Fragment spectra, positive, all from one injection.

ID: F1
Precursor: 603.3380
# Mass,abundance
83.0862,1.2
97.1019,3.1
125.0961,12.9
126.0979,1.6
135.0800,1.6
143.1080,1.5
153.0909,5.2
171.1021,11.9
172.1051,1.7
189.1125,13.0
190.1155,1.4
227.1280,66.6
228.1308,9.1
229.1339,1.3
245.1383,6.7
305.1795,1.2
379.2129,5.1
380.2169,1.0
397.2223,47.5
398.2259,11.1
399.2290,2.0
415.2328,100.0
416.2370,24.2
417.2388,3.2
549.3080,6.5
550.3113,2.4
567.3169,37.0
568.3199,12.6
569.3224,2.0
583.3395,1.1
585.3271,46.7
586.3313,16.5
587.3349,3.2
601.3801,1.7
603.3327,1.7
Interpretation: Tentative composition C30H51O12+. It comes off at 5.1 min.
Annotated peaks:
  125.0961 = C8H13O+
  153.0909 = C9H13O2+
  171.1021 = C9H15O3+
  189.1125 = C9H17O4+
  227.1280 = C12H19O4+
  245.1383 = C12H21O5+
  397.2223 = C21H33O7+
  415.2328 = C21H35O8+
  567.3169 = C30H47O10+ (2 H2O lost)
  585.3271 = C30H49O11+ (H2O lost)
  603.3327 = precursor

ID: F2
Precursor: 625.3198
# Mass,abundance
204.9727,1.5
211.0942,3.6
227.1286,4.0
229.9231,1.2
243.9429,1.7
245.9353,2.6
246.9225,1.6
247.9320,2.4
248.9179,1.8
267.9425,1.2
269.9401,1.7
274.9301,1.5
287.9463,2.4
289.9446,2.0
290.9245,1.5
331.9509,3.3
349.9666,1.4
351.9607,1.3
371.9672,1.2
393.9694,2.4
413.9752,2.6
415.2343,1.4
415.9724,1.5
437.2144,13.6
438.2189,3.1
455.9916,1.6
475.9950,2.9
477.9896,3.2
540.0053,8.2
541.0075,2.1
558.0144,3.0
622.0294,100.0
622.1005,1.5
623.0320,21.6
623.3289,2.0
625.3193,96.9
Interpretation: Tentative composition C30H50NaO12+. This ion alone may not settle the call. Much of the strong signal is not assigned to this ion. It comes off at 5.1 min.

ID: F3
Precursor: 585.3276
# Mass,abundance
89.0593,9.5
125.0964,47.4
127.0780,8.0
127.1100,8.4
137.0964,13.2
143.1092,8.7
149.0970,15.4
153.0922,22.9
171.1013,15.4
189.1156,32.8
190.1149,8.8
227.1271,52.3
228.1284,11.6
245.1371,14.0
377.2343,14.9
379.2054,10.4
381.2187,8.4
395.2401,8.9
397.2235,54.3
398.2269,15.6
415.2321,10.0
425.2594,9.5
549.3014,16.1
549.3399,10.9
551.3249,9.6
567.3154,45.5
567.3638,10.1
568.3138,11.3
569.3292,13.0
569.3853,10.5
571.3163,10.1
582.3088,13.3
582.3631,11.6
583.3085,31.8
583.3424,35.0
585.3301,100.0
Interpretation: Neutral losses: H2O to 567.3154. By mass alone: 171.1013 C9H15O3+, 137.0964 C9H13O+, 125.0964 C8H13O+, 89.0593 C4H9O2+. It comes off at 5.1 min.

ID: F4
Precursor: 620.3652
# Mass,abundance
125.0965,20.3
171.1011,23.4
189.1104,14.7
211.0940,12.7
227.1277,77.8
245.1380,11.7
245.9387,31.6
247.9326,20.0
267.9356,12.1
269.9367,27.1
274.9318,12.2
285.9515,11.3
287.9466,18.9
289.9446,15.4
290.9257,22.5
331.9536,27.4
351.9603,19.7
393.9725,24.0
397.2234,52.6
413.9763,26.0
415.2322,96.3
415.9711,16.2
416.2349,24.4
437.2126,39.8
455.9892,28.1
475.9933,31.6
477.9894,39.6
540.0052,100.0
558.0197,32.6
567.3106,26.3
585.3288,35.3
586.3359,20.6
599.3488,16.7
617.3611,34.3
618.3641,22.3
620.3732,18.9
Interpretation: Composition C30H54NO12+; not identified further. This scan alone may not settle the call. Much of the strong signal is not assigned to this ion. It comes off at 5.1 min.

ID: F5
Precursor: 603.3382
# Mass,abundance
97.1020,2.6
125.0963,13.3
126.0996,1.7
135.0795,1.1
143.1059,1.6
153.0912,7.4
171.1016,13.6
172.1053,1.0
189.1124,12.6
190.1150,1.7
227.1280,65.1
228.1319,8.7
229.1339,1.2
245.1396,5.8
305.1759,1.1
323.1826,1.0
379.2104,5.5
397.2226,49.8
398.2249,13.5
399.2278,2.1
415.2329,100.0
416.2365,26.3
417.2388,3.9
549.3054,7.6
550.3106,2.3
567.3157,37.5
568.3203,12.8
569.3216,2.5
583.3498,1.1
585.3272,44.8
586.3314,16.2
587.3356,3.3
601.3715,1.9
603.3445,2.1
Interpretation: Tentative composition C30H51O12+. It comes off at 5.1 min.
Annotated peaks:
  125.0963 = C8H13O+
  153.0912 = C9H13O2+
  171.1016 = C9H15O3+
  189.1124 = C9H17O4+
  227.1280 = C12H19O4+
  379.2104 = C21H31O6+
  397.2226 = C21H33O7+
  415.2329 = C21H35O8+
  549.3054 = C30H45O9+ (3 H2O lost)
  567.3157 = C30H47O10+ (2 H2O lost)
  585.3272 = C30H49O11+ (H2O lost)

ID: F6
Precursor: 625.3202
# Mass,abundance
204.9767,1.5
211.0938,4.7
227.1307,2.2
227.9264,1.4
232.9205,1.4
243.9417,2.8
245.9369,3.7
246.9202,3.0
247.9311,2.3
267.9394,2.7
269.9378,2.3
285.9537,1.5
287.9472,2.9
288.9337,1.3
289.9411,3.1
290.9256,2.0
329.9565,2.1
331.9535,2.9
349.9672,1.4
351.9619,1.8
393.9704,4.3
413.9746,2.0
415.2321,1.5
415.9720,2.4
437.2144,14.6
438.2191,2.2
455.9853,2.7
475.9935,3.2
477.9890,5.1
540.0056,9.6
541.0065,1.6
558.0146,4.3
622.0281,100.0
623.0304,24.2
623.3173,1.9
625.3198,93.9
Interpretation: Tentative composition C30H50NaO12+. This ion alone may not settle the call. Much of the strong signal is not assigned to this ion. It comes off at 5.1 min.

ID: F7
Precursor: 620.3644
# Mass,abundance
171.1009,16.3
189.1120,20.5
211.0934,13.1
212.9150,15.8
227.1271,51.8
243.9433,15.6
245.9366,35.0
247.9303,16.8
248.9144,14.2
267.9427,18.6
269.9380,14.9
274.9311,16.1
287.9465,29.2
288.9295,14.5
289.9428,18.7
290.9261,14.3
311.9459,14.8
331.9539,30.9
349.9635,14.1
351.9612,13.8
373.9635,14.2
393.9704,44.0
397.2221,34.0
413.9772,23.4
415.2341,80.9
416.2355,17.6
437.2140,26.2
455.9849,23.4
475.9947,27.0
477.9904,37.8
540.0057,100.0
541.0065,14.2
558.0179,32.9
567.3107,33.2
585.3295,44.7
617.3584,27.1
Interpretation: Composition C30H54NO12+; not identified further. This scan alone may not settle the call. Much of the strong signal is not assigned to this ion. It comes off at 5.1 min.

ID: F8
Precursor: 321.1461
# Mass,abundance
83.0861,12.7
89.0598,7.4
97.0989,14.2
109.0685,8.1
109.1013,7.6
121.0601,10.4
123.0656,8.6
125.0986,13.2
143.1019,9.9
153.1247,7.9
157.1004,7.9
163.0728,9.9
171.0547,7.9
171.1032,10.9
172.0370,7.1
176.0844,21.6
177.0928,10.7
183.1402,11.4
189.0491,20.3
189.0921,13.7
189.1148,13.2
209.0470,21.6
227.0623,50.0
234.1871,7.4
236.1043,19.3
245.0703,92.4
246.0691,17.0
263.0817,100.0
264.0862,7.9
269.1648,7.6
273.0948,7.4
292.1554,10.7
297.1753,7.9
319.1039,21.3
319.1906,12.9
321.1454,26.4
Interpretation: By mass alone: 157.1004 C12H13+, 109.1013 C8H13+, 89.0598 C4H9O2+, 83.0861 C6H11+. It comes off at 5.1 min.

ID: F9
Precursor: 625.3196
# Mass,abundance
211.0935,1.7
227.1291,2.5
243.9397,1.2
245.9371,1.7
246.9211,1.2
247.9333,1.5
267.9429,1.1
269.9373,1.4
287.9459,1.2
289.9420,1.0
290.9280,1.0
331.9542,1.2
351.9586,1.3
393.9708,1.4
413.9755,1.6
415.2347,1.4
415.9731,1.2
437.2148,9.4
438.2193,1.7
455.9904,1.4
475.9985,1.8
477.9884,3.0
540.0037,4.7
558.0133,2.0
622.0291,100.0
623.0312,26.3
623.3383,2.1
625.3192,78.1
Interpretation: Tentative composition C30H50NaO12+. This ion alone may not settle the call. Much of the strong signal is not assigned to this ion. It comes off at 5.1 min.

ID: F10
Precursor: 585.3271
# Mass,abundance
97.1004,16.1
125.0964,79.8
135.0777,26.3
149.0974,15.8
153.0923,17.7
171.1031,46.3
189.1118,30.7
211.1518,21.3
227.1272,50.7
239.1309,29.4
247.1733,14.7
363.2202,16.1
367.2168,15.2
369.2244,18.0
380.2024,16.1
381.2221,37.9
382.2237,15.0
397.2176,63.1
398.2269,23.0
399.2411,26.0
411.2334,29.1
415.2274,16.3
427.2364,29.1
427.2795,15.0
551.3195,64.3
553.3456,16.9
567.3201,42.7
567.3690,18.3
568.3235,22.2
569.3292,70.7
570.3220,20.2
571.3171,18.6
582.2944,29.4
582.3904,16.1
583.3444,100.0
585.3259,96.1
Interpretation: Composition C30H49O11+; not identified further. This ion alone may not settle the call. It comes off at 5.1 min.

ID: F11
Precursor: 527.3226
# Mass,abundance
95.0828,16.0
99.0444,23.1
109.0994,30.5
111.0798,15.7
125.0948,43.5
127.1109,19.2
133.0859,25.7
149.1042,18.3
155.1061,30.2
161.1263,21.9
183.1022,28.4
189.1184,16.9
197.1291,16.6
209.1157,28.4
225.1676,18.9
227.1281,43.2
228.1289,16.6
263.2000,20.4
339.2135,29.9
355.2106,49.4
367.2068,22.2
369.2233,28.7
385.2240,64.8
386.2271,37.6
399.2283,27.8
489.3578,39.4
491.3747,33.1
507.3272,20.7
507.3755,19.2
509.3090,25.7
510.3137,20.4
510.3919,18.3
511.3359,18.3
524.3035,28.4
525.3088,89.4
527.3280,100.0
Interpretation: By mass alone: 133.0859 C6H13O3+, 99.0444 C5H7O2+. It comes off at 5.1 min.

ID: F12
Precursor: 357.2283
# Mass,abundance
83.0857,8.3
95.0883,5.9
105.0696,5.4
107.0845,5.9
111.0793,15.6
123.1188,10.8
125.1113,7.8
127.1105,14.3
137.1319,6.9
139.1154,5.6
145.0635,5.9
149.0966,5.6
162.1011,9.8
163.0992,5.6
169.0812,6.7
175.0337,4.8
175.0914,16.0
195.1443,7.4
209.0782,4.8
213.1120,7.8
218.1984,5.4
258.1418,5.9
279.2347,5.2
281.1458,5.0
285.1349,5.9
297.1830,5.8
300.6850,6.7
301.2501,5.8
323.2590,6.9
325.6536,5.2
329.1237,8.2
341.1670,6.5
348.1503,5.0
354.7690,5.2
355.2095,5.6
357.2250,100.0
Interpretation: Tentative composition C19H33O6+. This scan alone may not settle the call. It comes off at 5.1 min.

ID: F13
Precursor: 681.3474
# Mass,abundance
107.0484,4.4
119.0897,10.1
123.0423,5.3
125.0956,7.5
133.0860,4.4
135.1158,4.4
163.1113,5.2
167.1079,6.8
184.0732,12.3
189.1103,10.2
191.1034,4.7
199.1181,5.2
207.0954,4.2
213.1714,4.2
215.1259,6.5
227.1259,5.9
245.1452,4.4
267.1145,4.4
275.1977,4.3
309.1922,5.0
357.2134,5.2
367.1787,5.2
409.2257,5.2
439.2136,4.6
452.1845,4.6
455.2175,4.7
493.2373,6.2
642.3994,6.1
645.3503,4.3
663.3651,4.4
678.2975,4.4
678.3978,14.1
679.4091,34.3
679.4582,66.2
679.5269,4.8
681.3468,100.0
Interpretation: By mass alone: 163.1113 C11H15O+, 133.0860 C6H13O3+. It comes off at 5.1 min.

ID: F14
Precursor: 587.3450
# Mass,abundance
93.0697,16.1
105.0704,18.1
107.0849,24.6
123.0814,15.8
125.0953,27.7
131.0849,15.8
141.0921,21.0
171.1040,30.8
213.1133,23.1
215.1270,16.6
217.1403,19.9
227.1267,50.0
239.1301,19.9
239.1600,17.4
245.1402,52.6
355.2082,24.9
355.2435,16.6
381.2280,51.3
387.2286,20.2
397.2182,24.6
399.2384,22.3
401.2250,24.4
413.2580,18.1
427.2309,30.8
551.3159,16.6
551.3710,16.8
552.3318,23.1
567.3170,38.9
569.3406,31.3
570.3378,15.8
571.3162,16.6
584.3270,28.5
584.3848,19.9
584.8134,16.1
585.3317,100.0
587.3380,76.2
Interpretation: By mass alone: 131.0849 C10H11+, 107.0849 C8H11+, 105.0704 C8H9+, 93.0697 C7H9+. It comes off at 5.1 min.

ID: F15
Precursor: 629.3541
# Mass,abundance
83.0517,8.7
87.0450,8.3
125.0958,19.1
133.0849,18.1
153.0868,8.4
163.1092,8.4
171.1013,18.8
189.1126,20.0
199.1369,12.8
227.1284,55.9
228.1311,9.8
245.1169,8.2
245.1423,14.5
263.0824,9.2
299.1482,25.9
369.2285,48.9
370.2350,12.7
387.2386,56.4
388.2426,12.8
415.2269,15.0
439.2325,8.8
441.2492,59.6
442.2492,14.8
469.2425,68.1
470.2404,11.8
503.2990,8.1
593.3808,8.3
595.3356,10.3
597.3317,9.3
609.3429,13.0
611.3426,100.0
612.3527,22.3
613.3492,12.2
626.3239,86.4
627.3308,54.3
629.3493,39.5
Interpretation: Neutral losses: H2O to 611.3426. By mass alone: 171.1013 C9H15O3+, 125.0958 C8H13O+. It comes off at 5.1 min.
